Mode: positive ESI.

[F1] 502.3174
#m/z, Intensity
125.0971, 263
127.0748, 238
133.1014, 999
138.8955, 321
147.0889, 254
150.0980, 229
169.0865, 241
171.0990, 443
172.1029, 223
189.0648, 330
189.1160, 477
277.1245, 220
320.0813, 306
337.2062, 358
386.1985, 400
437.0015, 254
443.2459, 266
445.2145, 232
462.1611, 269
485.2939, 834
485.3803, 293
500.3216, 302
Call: Tentative composition C29H44NO6+. This scan alone may not settle the call. Elutes at 6.8 min.

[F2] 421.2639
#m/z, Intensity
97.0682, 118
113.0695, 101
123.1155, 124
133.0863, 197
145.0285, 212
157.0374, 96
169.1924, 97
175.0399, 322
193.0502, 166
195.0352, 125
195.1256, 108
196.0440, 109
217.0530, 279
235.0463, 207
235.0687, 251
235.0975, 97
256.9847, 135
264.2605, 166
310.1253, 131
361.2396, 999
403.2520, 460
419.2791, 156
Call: Neutral losses: H2O to 403.2520. Fragments with one fitting formula: 133.0863 C6H13O3+. Elutes at 6.8 min.

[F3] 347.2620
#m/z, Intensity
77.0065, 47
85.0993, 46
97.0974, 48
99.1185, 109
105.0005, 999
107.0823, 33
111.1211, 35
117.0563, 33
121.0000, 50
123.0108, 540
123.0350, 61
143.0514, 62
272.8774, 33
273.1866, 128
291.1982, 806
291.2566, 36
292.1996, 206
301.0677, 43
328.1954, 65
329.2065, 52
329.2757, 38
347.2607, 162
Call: Ion C19H39O3S+, likely [M+H]+ of C19H38O3S; structure open. Elutes at 7.0 min.
Peaks: 347.2607: C19H39O3S+ precursor; 291.1982: C15H31O3S+ loss of C4H8; 273.1866: C15H29O2S+ loss of C4H10O; 143.0514: C7H11OS+; 123.0108: C3H7O3S+; 105.0005: C3H5O2S+; 77.0065: C2H5OS+

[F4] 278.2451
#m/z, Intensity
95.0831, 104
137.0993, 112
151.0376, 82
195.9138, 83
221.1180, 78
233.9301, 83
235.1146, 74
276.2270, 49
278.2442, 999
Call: Tentative composition C16H33NNaO+. Another ion of the same compound would help confirm this. Elutes at 7.1 min.

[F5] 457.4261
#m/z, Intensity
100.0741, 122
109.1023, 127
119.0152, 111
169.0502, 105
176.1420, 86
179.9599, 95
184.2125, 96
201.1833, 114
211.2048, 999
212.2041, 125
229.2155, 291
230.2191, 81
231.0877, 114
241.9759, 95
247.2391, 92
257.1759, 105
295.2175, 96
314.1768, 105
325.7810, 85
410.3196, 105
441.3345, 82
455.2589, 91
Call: Tentative composition C28H57O4+. Elutes at 6.9 min.
Peaks: 229.2155: C14H29O2+; 211.2048: C14H27O+

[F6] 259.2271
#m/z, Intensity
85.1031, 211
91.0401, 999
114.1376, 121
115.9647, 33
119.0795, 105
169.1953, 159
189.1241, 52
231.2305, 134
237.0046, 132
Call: Ion formula C15H31O3+; adduct and structure open. This scan alone may not settle the call. Elutes at 6.9 min.

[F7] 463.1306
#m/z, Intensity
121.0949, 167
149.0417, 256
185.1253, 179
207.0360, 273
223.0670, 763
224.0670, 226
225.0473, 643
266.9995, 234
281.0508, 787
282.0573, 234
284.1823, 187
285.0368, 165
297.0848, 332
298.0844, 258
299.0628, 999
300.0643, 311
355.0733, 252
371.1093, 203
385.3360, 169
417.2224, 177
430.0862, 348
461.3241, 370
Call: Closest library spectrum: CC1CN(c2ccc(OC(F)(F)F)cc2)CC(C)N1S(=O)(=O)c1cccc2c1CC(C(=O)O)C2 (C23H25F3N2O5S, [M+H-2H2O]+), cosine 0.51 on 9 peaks; too weak to name it. Elutes at 6.9 min.

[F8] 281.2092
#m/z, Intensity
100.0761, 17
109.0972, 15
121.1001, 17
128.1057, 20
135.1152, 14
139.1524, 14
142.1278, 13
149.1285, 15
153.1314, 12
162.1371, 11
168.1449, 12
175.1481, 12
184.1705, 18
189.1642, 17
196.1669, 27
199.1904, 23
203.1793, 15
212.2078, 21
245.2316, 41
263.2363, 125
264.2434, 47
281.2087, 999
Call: Ion formula C15H30NaO3+; adduct and structure open. Another ion of the same compound would help confirm this. Elutes at 6.9 min.

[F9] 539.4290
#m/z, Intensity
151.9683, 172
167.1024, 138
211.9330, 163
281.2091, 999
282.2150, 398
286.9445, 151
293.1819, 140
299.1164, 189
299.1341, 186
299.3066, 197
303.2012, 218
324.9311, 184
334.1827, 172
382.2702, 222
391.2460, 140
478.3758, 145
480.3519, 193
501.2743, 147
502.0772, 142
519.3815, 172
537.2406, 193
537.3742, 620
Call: Tentative composition C30H60NaO6+. Another ion of the same compound would help confirm this. Some main peaks are unassigned, so the spectrum may be mixed. Elutes at 6.9 min.

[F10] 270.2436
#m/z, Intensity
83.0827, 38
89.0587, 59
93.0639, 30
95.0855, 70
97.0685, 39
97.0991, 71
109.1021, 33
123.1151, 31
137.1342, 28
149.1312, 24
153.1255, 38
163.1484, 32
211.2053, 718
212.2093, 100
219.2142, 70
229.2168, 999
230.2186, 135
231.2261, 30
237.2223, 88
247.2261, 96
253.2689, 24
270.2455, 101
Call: Tentative composition C16H32NO2+. Elutes at 6.9 min.
Peaks: 270.2455: C16H32NO2+ precursor; 229.2168: C14H29O2+ loss of C2H3N; 211.2053: C14H27O+ loss of C2H5NO; 95.0855: C7H11+ loss of C9H21NO2

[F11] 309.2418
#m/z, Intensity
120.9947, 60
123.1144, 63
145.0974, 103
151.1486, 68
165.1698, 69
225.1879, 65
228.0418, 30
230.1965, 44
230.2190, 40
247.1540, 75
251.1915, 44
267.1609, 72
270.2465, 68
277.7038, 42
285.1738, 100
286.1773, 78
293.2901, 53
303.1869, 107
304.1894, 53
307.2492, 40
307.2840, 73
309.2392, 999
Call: Tentative composition C17H34NaO3+. Another ion of the same compound would help confirm this. Elutes at 6.9 min.

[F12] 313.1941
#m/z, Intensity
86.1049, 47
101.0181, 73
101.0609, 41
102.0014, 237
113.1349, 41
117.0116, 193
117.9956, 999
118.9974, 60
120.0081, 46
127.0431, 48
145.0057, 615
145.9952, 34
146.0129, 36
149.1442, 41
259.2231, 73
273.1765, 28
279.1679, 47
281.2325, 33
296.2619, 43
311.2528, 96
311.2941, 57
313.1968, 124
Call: Tentative formulas, best first: C16H29N2O2S+ 0.09. Elutes at 6.9 min.

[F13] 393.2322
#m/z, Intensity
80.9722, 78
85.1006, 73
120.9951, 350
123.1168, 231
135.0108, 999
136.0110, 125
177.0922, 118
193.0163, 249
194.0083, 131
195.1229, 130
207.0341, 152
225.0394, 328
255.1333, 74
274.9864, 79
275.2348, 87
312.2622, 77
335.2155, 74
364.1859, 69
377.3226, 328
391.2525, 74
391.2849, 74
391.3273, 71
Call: Fragments with one fitting formula: 123.1168 C9H15+, 85.1006 C6H13+. Elutes at 7.0 min.

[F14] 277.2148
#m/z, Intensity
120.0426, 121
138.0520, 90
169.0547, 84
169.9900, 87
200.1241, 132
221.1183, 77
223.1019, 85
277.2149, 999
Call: Ion formula C16H30NaO2+; adduct and structure open. Another ion of the same compound would help confirm this. Elutes at 7.1 min.

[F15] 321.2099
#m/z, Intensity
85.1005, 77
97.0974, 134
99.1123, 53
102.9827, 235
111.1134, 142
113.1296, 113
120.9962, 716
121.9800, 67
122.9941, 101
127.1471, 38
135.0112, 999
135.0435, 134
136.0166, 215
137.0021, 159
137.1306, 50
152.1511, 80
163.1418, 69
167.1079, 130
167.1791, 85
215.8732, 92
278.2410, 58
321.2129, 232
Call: Fragments with one fitting formula: 167.1791 C12H23+, 85.1005 C6H13+. Tentative formulas, best first: C16H33O4S+ 0.12. Elutes at 7.1 min.

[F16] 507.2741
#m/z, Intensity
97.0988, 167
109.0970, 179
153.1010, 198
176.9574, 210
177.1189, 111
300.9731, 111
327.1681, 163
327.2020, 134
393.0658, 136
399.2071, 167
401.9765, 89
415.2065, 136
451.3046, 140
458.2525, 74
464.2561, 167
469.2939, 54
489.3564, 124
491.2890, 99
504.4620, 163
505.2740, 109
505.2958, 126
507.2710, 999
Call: Tentative composition C29H40NaO6+. Another ion of the same compound would help confirm this. Some main peaks are unassigned, so the spectrum may be mixed. Elutes at 6.8 min.

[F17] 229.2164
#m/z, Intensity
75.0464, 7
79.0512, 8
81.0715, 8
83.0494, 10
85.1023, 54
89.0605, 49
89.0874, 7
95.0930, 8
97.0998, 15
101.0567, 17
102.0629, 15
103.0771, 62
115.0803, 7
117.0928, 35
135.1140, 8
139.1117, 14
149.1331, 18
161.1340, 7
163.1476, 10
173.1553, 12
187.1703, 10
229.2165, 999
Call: Ion formula C14H29O2+; adduct and structure open. This scan alone may not settle the call. Elutes at 6.9 min.

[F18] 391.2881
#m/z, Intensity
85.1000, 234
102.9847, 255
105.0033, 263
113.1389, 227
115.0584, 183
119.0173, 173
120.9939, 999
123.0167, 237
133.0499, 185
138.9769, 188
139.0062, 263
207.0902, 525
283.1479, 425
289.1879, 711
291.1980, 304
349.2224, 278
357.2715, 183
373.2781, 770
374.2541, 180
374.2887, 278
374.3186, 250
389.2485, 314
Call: Neutral losses: H2O to 373.2781. Fragments with one fitting formula: 85.1000 C6H13+. Elutes at 6.9 min.

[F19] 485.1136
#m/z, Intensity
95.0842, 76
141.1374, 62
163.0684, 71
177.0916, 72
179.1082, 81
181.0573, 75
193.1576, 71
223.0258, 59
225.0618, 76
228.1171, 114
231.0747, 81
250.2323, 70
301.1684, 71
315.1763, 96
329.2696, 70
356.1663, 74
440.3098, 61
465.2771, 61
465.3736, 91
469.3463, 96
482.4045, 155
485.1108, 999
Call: Tentative composition C23H21F3N2NaO3S+. Another ion of the same compound would help confirm this. Elutes at 6.9 min.

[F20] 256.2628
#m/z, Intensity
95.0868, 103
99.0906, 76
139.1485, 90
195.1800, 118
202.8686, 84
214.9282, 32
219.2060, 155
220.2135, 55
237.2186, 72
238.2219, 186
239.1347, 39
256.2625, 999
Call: Tentative composition C16H34NO+. This scan alone may not settle the call. Elutes at 7.1 min.

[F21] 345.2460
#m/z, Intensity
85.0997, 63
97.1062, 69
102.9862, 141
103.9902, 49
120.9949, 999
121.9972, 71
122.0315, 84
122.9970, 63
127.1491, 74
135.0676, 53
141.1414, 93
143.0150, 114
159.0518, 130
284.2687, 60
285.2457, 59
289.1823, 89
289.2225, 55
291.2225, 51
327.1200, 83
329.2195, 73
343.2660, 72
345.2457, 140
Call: Fragments with one fitting formula: 127.1491 C9H19+. Tentative formulas, best first: C19H37O3S+ 0.12. Elutes at 7.0 min.

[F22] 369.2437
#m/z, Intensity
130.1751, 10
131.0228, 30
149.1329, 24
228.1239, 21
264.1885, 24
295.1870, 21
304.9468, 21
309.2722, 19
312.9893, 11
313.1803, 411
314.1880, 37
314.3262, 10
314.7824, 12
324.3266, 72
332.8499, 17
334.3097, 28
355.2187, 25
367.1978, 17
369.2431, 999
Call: Ion C19H38NaO3S+, likely [M+Na]+ of C19H38O3S; structure open. Another ion of the same compound would help confirm this. Elutes at 7.0 min.
Peaks: 369.2431: C19H38NaO3S+ precursor; 313.1803: C15H30NaO3S+ loss of C4H8; 149.1329: C11H17+

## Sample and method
Species: Homo sapiens
Acquired on: maXis
Study design: Saliva from children with severe dental caries and caries-free children was profiled by untargeted LC-MS/MS to check whether small-molecule profiles differ with oral health status. The results were compared with biosynthetic gene clusters predicted from oral metagenomes.
Sample: clinical group: healthy, caries free; method: C18 reverse phase, ESI positive, maXis; dentition stage: Mixed; material: saliva; extract: methanol-water (4:1)
Study: Children Saliva
